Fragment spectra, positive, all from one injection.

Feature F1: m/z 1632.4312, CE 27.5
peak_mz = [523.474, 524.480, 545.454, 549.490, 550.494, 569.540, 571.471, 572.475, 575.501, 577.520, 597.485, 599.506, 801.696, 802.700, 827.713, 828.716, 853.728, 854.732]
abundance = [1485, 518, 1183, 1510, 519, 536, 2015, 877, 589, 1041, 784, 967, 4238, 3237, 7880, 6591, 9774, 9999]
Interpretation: Ion formula C102H192NaO12+; adduct and structure open. This ion alone may not settle the call. Much of the strong signal is not assigned to this ion. Observed at 20.8 min.

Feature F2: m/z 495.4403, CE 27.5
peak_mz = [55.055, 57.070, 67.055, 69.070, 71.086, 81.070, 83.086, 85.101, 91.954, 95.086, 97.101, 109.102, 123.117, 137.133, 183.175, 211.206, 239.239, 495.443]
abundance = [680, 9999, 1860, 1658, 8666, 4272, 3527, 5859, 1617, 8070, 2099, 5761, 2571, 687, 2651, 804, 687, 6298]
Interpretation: Best ion formula, uncertain: C31H59O4+. Observed at 20.8 min.
Peak formulas, by exact mass: 495.443: precursor; 239.239: C16H31O+; 211.206: C14H27O+; 183.175: C12H23O+; 137.133: C10H17+; 123.117: C9H15+; 109.102: C8H13+; 97.101: C7H13+; 95.086: C7H11+; 85.101: C6H13+; 83.086: C6H11+; 81.070: C6H9+; 71.086: C5H11+; 69.070: C5H9+; 67.055: C5H7+; 57.070: C4H9+; 55.055: C4H7+

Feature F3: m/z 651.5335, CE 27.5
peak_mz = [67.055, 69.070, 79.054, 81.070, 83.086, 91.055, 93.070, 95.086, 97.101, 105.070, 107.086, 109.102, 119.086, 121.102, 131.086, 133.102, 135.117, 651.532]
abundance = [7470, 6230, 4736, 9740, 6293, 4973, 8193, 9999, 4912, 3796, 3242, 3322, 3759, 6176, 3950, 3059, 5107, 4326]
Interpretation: Best ion formula, uncertain: C41H72NaO4+. This ion alone may not settle the call. Observed at 20.8 min.
Peak formulas, by exact mass: 651.532: precursor; 135.117: C10H15+; 133.102: C10H13+; 131.086: C10H11+; 121.102: C9H13+; 119.086: C9H11+; 109.102: C8H13+; 107.086: C8H11+; 105.070: C8H9+; 97.101: C7H13+; 95.086: C7H11+; 93.070: C7H9+; 91.055: C7H7+; 83.086: C6H11+; 81.070: C6H9+; 79.054: C6H7+; 69.070: C5H9+; 67.055: C5H7+

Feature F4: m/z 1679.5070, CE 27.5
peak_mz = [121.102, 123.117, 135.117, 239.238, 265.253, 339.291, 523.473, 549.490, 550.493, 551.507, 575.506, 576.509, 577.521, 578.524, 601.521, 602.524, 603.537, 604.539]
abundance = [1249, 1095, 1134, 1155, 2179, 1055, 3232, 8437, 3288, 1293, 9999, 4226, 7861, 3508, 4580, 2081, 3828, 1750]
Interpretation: Ion formula C106H200NO12+; adduct and structure open. This ion alone may not settle the call. Much of the strong signal is not assigned to this ion. Observed at 20.8 min.

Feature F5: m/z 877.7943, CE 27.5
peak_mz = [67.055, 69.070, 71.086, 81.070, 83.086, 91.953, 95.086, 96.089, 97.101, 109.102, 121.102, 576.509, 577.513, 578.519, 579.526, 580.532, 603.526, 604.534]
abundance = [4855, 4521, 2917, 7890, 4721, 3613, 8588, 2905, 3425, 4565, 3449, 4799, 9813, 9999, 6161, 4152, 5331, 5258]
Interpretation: Fragments with one fitting formula: 121.102 C9H13+, 109.102 C8H13+, 97.101 C7H13+, 95.086 C7H11+, 83.086 C6H11+, 81.070 C6H9+, 71.086 C5H11+, 69.070 C5H9+, 67.055 C5H7+. No formula scored well. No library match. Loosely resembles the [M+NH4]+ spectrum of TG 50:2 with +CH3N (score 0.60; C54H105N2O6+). Observed at 20.8 min.

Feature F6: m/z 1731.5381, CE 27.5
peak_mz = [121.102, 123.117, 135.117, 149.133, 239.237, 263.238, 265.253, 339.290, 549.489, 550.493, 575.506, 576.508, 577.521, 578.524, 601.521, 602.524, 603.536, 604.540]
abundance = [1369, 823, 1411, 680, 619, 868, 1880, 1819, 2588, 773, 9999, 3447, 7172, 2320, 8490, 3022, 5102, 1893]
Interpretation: Ion formula C110H204NO12+; adduct and structure open. This ion alone may not settle the call. Much of the strong signal is not assigned to this ion. Observed at 20.8 min.

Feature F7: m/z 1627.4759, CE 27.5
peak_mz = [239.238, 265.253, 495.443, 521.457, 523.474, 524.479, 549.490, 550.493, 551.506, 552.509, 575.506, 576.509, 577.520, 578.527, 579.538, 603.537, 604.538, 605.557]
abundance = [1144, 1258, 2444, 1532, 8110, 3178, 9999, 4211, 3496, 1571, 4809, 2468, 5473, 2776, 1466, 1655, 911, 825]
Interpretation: Ion formula C102H196NO12+; adduct and structure open. This ion alone may not settle the call. Much of the strong signal is not assigned to this ion. Observed at 20.8 min.

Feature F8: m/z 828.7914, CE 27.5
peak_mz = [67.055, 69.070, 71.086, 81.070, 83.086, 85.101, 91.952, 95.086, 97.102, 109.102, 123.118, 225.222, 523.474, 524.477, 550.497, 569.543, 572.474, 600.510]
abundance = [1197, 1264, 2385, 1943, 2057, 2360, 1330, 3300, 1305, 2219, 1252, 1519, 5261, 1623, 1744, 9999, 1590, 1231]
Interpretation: Fragments with one fitting formula: 123.118 C9H15+, 109.102 C8H13+, 97.102 C7H13+, 95.086 C7H11+, 85.101 C6H13+, 83.086 C6H11+, 81.070 C6H9+, 71.086 C5H11+, 69.070 C5H9+, 67.055 C5H7+. No formula scored well. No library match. The spectrum may be mixed. Observed at 20.8 min.

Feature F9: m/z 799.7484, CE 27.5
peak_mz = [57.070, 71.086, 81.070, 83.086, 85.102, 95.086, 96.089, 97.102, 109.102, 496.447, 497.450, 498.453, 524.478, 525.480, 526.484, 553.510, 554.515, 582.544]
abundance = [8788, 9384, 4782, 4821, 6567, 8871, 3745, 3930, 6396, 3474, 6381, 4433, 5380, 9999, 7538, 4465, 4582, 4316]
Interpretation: Fragments with one fitting formula: 109.102 C8H13+, 97.102 C7H13+, 95.086 C7H11+, 85.102 C6H13+, 83.086 C6H11+, 81.070 C6H9+, 71.086 C5H11+, 57.070 C4H9+. No formula scored well. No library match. Observed at 20.8 min.

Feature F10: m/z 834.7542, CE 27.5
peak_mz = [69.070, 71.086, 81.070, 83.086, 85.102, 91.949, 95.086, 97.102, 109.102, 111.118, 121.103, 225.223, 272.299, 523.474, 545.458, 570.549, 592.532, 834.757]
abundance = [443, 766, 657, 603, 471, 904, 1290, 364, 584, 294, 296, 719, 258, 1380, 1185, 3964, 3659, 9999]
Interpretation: Best ion formula, uncertain: C52H100NO6+. Observed at 20.8 min.
Peak formulas, by exact mass: 834.757: precursor; 592.532: C37H70NO4+; 570.549: C35H72NO4+; 523.474: C33H63O4+; 225.223: C15H29O+; 121.103: C9H13+; 111.118: C8H15+; 109.102: C8H13+; 97.102: C7H13+; 95.086: C7H11+; 85.102: C6H13+; 83.086: C6H11+; 81.070: C6H9+; 71.086: C5H11+; 69.070: C5H9+

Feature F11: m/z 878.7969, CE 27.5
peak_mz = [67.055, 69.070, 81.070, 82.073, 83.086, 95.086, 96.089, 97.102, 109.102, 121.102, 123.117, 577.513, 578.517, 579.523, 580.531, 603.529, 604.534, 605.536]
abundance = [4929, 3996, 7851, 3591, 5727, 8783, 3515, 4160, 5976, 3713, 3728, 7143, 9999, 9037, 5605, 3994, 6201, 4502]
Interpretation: Fragments with one fitting formula: 123.117 C9H15+, 121.102 C9H13+, 109.102 C8H13+, 97.102 C7H13+, 95.086 C7H11+, 83.086 C6H11+, 81.070 C6H9+, 69.070 C5H9+, 67.055 C5H7+. No formula scored well. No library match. Observed at 20.8 min.

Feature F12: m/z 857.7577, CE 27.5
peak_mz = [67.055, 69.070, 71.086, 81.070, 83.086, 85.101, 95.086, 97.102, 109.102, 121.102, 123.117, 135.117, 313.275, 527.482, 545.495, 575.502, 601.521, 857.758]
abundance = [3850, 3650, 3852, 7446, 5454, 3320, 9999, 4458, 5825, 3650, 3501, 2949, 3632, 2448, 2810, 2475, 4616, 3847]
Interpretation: Likely formula C55H100O6 ([M+H]+, ion C55H101O6+). Observed at 20.8 min.
Peak formulas, by exact mass: 857.758: precursor; 601.521: C39H69O4+; 575.502: C37H67O4+; 545.495: C36H65O3+; 527.482: C36H63O2+; 313.275: C19H37O3+; 135.117: C10H15+; 123.117: C9H15+; 121.102: C9H13+; 109.102: C8H13+; 97.102: C7H13+; 95.086: C7H11+; 85.101: C6H13+; 83.086: C6H11+; 81.070: C6H9+; 71.086: C5H11+; 69.070: C5H9+; 67.055: C5H7+

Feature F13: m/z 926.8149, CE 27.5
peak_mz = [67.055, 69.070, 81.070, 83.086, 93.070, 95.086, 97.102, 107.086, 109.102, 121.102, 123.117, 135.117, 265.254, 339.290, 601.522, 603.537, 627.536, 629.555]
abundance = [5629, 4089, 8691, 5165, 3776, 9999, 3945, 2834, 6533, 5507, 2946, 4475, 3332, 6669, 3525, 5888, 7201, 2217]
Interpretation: Best ion formula, uncertain: C59H106NO6+. Observed at 20.9 min.

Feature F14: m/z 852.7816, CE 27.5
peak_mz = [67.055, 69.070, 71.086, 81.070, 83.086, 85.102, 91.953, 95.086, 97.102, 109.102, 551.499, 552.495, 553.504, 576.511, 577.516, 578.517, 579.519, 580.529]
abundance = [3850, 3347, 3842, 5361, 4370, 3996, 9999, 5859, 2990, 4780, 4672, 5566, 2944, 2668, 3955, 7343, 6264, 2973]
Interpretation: Fragments with one fitting formula: 109.102 C8H13+, 97.102 C7H13+, 95.086 C7H11+, 85.102 C6H13+, 83.086 C6H11+, 81.070 C6H9+, 71.086 C5H11+, 69.070 C5H9+, 67.055 C5H7+. No formula scored well. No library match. Observed at 20.9 min.

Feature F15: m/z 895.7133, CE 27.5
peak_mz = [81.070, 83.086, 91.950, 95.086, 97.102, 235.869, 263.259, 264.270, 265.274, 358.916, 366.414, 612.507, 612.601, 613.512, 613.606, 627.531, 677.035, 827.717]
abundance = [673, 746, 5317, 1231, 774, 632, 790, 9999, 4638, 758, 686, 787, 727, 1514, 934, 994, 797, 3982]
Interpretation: Best ion formula, uncertain: C55H100KO6+. This ion alone may not settle the call. Much of the strong signal is not assigned to this ion. Observed at 20.9 min.

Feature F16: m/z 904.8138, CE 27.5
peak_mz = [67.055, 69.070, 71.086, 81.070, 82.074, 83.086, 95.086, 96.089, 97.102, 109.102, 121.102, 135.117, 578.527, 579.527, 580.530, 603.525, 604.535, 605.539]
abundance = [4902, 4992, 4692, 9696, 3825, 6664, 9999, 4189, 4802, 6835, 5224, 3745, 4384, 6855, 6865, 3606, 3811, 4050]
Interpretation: Fragments with one fitting formula: 135.117 C10H15+, 121.102 C9H13+, 109.102 C8H13+, 97.102 C7H13+, 95.086 C7H11+, 83.086 C6H11+, 81.070 C6H9+, 71.086 C5H11+, 69.070 C5H9+, 67.055 C5H7+. No formula scored well. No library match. Observed at 20.9 min.

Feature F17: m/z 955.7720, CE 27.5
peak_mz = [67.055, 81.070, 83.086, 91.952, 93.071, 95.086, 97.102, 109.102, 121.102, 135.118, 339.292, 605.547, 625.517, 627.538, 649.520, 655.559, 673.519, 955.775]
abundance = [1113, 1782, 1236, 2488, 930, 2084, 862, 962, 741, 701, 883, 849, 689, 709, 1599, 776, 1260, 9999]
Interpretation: Best ion formula, uncertain: C61H104NaO6+. Observed at 20.9 min.
Peak formulas, by exact mass: 955.775: precursor; 339.292: C21H39O3+; 135.118: C10H15+; 121.102: C9H13+; 109.102: C8H13+; 97.102: C7H13+; 95.086: C7H11+; 93.071: C7H9+; 83.086: C6H11+; 81.070: C6H9+; 67.055: C5H7+

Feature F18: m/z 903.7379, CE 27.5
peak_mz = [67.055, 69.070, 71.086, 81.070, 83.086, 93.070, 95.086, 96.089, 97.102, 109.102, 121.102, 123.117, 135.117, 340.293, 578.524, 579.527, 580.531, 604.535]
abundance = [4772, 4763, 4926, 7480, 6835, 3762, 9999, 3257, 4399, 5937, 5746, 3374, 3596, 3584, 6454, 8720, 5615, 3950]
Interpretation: Best ion formula, uncertain: C57H100NaO6+. The spectrum may be mixed. Observed at 20.9 min.
Peak formulas, by exact mass: 135.117: C10H15+; 123.117: C9H15+; 121.102: C9H13+; 109.102: C8H13+; 97.102: C7H13+; 95.086: C7H11+; 93.070: C7H9+; 83.086: C6H11+; 81.070: C6H9+; 71.086: C5H11+; 69.070: C5H9+; 67.055: C5H7+

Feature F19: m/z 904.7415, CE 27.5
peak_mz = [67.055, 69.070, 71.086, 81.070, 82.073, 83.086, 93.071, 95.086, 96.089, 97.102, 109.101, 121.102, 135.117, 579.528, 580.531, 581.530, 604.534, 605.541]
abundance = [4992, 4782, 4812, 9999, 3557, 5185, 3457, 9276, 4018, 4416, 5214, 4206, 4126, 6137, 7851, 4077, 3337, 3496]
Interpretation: Best ion formula, uncertain: C58H98NO6+. The spectrum may be mixed. Observed at 20.9 min.
Peak formulas, by exact mass: 604.534: C38H70NO4+; 581.530: C40H69O2+; 580.531: C36H70NO4+; 135.117: C10H15+; 121.102: C9H13+; 109.101: C8H13+; 97.102: C7H13+; 95.086: C7H11+; 93.071: C7H9+; 83.086: C6H11+; 81.070: C6H9+; 71.086: C5H11+; 69.070: C5H9+; 67.055: C5H7+

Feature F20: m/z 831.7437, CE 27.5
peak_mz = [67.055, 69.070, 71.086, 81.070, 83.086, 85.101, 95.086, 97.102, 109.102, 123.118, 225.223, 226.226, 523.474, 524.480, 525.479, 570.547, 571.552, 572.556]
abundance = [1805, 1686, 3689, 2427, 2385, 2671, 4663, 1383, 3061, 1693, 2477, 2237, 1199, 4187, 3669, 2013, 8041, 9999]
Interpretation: Best ion formula, uncertain: C53H99O6+. The spectrum may be mixed. Observed at 20.9 min.
Peak formulas, by exact mass: 571.552: C39H71O2+; 523.474: C33H63O4+; 225.223: C15H29O+; 123.118: C9H15+; 109.102: C8H13+; 97.102: C7H13+; 95.086: C7H11+; 85.101: C6H13+; 83.086: C6H11+; 81.070: C6H9+; 71.086: C5H11+; 69.070: C5H9+; 67.055: C5H7+

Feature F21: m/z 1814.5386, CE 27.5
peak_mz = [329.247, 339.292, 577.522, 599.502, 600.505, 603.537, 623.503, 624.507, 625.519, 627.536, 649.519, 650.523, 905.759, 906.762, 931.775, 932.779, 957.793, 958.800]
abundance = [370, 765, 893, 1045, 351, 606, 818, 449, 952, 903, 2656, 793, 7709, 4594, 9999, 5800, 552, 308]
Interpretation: Best ion formula, uncertain: C118H205O12+. This ion alone may not settle the call. Much of the strong signal is not assigned to this ion. Observed at 21.0 min.

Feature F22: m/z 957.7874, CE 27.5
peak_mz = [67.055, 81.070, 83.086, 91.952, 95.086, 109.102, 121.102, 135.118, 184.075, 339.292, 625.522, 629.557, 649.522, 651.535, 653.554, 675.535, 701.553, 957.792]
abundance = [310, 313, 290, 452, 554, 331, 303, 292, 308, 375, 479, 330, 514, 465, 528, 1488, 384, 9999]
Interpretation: Best ion formula, uncertain: C61H106NaO6+. Observed at 21.0 min.
Peak formulas, by exact mass: 957.792: precursor; 701.553: C45H74NaO4+; 629.557: C41H73O4+; 339.292: C21H39O3+; 135.118: C10H15+; 121.102: C9H13+; 109.102: C8H13+; 95.086: C7H11+; 83.086: C6H11+; 81.070: C6H9+; 67.055: C5H7+

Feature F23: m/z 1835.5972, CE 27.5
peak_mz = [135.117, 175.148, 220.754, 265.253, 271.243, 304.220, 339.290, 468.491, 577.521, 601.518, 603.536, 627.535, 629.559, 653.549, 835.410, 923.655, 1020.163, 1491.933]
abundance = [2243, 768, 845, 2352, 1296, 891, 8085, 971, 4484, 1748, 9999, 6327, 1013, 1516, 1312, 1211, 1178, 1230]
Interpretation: Ion formula C118H212NO12+; adduct and structure open. This ion alone may not settle the call. Much of the strong signal is not assigned to this ion. Observed at 21.0 min.

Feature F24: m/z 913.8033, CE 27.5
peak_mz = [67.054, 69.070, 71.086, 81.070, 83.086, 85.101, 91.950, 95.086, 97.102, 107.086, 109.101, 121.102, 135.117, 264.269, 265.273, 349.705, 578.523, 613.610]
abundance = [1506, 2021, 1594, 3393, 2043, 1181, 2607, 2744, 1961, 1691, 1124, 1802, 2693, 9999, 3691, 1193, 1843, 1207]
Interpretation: Ion formula C58H106NO6+; adduct and structure open. Likely class: Glycerolipids. What was isolated is the M+1 isotope of that ion. Observed at 21.0 min.

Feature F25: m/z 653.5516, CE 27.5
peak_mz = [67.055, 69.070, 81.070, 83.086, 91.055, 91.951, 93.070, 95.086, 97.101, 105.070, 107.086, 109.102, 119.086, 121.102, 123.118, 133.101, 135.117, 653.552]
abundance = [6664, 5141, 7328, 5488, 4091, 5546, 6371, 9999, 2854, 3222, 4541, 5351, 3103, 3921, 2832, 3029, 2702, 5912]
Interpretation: Likely formula C43H74O5 ([M+H-H2O]+, ion C43H73O4+). Likely class: Glycerolipids. Observed at 21.0 min.
Peak formulas, by exact mass: 653.552: precursor; 135.117: C10H15+; 133.101: C10H13+; 123.118: C9H15+; 121.102: C9H13+; 119.086: C9H11+; 109.102: C8H13+; 107.086: C8H11+; 105.070: C8H9+; 97.101: C7H13+; 95.086: C7H11+; 93.070: C7H9+; 91.055: C7H7+; 83.086: C6H11+; 81.070: C6H9+; 69.070: C5H9+; 67.055: C5H7+

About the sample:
Organism or sample type: Mus musculus
Acquired on: Thermo Q Exactive Orbitrap
This injection: material: blood plasma; treatment: dimethyl fumarate; medium: linoleic acid-enriched diet; sample source: Plasma; chromatography: Reversed phase; Thermo Acclaim C30 (150 x 2.1mm,3um); diet: LA
Project: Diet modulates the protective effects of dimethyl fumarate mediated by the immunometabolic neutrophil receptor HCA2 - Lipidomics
